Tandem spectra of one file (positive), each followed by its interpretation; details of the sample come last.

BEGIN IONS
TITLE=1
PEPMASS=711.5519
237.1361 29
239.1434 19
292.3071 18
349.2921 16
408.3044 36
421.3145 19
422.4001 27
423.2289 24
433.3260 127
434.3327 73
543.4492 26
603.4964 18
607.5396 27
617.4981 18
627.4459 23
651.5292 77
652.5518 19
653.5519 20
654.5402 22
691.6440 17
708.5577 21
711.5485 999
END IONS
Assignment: Mass differences fit C2H4O2 to 651.5292. Candidate ion formulas, none certain: C40H75N2O8+ (score 0.16, explains 70%). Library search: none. Observed at 11.9 min.

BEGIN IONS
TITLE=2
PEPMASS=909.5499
203.1003 27 C6H16N2NaO4+
287.0135 28 C10H6N3NaO6+•
356.0692 33
356.1605 39
452.3312 43 C33H42N+
517.2481 38
539.2394 71
549.2881 28
552.2881 29
554.0067 54
576.2758 51 C37H38NO5+
577.2559 65
609.2315 30
631.2616 31 C36H38N3NaO6+•
633.2310 27
661.2988 66
662.2890 55
662.3243 56
663.3057 91 C43H44NaO5+
664.3260 27
726.5620 35 C52H72NO+
909.5490 999 C55H74N4NaO6+ (precursor)
END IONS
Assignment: Best ion formula, uncertain: C55H74N4NaO6+. This ion alone may not settle the call. (p = 0.71). Observed at 12.0 min.

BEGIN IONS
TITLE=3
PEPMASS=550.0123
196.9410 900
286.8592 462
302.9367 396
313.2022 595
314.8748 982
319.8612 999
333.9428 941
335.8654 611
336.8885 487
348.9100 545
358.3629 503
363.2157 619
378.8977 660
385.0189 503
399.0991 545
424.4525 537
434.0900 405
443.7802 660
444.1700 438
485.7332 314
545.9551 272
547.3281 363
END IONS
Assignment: Likely inorganic or metal-containing ion. (p = 0.65). Observed at 12.6 min.

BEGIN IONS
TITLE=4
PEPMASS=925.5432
483.1988 78 C26H28N4NaO4+
527.2070 130
537.2408 78
542.2249 314 C29H33N3NaO6+
543.2242 75
551.2422 81
552.2580 93
571.2222 95
571.2657 82
597.2516 150
598.2531 206
627.2565 270 C36H36N4NaO5+
628.2641 454 C38H39NNaO6+
629.2766 126 C38H37N4O5+
799.5790 87
847.5370 103
907.5291 291
908.5313 218
909.5323 86
922.0076 584
923.0342 243
925.5428 999 C55H74N4NaO7+ (precursor)
END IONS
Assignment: Best ion formula, uncertain: C55H74N4NaO7+. A better scan would help confirm this. (p = 0.77). Observed at 11.8 min.

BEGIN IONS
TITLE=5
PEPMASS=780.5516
184.0740 999 C5H15NO4P+
185.0765 66
255.2097 77 C19H27+
297.2772 67 C19H37O2+
337.3040 68
364.1469 63
441.2321 68
502.3313 58
575.5043 181 C37H67O4+
597.4850 168
598.4909 84
599.4871 118
614.4138 68
637.5314 62 C39H74O4P+
708.5902 93
721.4749 280
722.4772 157 C40H69NO8P+
735.4875 78
736.4934 102 C41H71NO8P+
778.5744 73
778.6144 73
780.5514 207 C44H79NO8P+ (precursor)
END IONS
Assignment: Probably PC 36:5, C44H78NO8P, as [M+H]+. (p = 0.82). Observed at 12.1 min.

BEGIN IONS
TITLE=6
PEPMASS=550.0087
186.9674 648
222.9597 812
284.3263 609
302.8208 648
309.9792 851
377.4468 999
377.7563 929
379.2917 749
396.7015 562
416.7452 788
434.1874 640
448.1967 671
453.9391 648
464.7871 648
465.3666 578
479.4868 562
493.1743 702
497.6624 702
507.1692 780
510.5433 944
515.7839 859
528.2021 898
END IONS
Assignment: Likely inorganic or metal-containing ion. (p = 0.65). Observed at 12.3 min.

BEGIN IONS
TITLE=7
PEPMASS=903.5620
429.0895 50
519.2447 65
520.2432 252 C29H34N3O6+
521.2522 119
538.2667 63 C30H38N2O7+•
548.2808 132 C36H38NO4+
565.2451 52 C33H33N4O5+
566.2495 65 C33H34N4O5+•
575.2645 67 C35H35N4O4+
576.2661 57
606.2845 357 C38H40NO6+
607.2817 158 C37H39N2O6+
623.2880 53 C36H39N4O6+
624.2565 90 C35H36N4O7+•
625.2672 323 C35H37N4O7+
626.2670 187
825.5240 65 C50H71N3O7+•
885.5540 410 C55H73N4O6+
886.5546 406
887.5565 132
888.5602 77
903.5619 999 C55H75N4O7+ (precursor)
END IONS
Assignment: Best ion formula, uncertain: C55H75N4O7+. (p = 0.65). Observed at 11.8 min.
Structure candidates for C55H74N4O7 [M+H]+, most likely first: C=Cc1c(C)c2cc3nc(c4c5nc(cc6[nH]c(cc1[nH]2)c(C)c6CC)C(C)=C5C(=O)OC4(O)C(=O)OC)C(CCC(=O)OCC=C(C)CCCC(C)CCCC(C)CCCC(C)C)C3C (0.23); CCC1=C(C)C2=NC1=CC1=C(C)C3=C(O)C(O)(C(=O)OC)C(=C4NC(=CC5=NC(=C2)C(C(C)=O)=C5C)C(C)C4CCC(=O)OCC=C(C)CCCC(C)CCCC(C)CCCC(C)C)C3=N1 (0.10); C=Cc1c(C)c2cc3nc(c4c5nc(cc6[nH]c(cc1[nH]2)c(C)c6CC)C(C)=C5C1(O)OOC41C(=O)OC)C(CCC(=O)OCC=C(C)CCCC(C)CCCC(C)CCCC(C)C)C3C (0.04); none of these (0.63)

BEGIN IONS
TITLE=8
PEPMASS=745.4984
195.0033 999 C3H9NaO6P+
196.0043 36
521.3052 34
551.5031 382
552.5030 141
553.5200 36
573.4868 130
574.4893 34
600.5030 66
601.5186 34
603.5317 184 C37H72NaO4+
604.5356 73
633.4412 63
743.5067 49
743.5669 35
745.4929 163 C38H75NaO10P+ (precursor)
END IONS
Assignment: Ion C38H75NaO10P+, likely [M+Na]+ of C38H75O10P; structure open. (p = 0.86). Observed at 12.1 min.

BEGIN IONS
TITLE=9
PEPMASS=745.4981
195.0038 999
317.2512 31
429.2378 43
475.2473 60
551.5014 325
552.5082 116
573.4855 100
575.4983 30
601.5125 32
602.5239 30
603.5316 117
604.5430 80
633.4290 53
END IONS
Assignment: The ion is C38H75NaO10P+. A better scan would help confirm this. Observed at 12.1 min.

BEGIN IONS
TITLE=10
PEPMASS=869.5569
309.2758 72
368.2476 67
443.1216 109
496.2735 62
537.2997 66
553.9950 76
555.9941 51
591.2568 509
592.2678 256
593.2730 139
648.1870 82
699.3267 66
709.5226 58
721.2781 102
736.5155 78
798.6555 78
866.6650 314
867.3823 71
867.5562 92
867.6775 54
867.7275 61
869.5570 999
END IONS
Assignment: Best ion formula, uncertain: C55H73N4O5+. Observed at 11.8 min.

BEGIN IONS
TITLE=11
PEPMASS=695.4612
205.1506 100
217.1212 75 C14H17O2+
245.2256 81 C18H29+
260.2339 93
263.2280 144
285.2159 89
314.2704 90
341.3130 79
383.2410 87
398.3857 81
423.3622 223
575.5028 669 C35H68NaO4+
576.5062 246
577.5052 150
597.4858 999 C37H66NaO4+
598.4885 280
599.4966 165
615.5026 132
629.5043 79
636.1774 89
693.6084 79
695.4666 78 C37H69NaO8P+ (precursor)
END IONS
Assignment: Ion C37H69NaO8P+, likely [M+Na]+ of C37H69O8P; structure open. (p = 0.92). Observed at 12.1 min.

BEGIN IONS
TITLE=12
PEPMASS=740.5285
194.9994 97
207.2095 52
221.0388 56
239.0522 137 C7H7N6O4+
263.2341 58
265.2591 50
306.2740 51 C15H36N3O3+
324.2698 63 C23H34N+
337.2724 93
551.5043 820
552.5085 458 C33H66N3O3+
575.4995 52
578.5367 75 C34H68N5O2+
595.4933 63
597.4829 70
599.5008 999
600.5094 380
601.5146 152
603.5439 84
696.4569 50
738.4911 49
738.5664 78
END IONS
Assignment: Best ion formula, uncertain: C37H70N7O8+. The call may need more than this one scan. (p = 0.52). Observed at 12.1 min.

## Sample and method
Species: Trachymyrmex septentrionalis fungus garden
Mass spectrometer: maXis
Study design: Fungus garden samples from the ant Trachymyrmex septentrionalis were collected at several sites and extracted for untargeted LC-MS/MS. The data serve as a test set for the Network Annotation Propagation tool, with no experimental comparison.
Method: C18 reversed phase, ESI, maXis Q-TOF
Material: fungus garden
Extract: dichloromethane/methanol
Title: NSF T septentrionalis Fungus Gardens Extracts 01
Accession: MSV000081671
